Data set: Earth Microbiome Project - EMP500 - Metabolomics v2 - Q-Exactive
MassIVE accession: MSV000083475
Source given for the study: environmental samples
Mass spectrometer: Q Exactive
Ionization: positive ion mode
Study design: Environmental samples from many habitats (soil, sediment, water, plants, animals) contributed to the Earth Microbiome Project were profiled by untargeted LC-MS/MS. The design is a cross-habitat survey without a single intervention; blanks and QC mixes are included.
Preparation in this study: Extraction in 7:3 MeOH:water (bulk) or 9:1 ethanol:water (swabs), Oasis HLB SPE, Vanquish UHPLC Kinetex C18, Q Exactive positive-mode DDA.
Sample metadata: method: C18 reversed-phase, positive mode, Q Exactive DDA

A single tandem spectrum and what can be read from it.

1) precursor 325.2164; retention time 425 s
57.0699 | 6.4 C4H9+; 64.9265 | 6.3; 81.0698 | 6.1 C6H9+; 95.0858 | 6.4 C7H11+; 183.1167 | 7.3 C14H15+; 187.1120 | 6.7 C13H15O+; 307.2054 | 25.6 C22H27O+ loss of H2O; 307.2379 | 9.1; 308.1578 | 26.7; 325.2153 | 100.0 C22H29O2+ (precursor).
C22H29O2+; most likely C22H28O2 as [M+H]+. No structure assigned.
Candidates, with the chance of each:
- megestrol, CC(=O)C1(O)CCC2C3C=C(C)C4=CC(=O)CCC4(C)C3CCC21C as [M+H-H2O]+ (0.13)
- C1=CC2(C=C1)OC21CCC2(C=CC3(C2)OC3C2CCCCC2)CC1 as [M+H]+ (0.03)
- none of these (0.84)
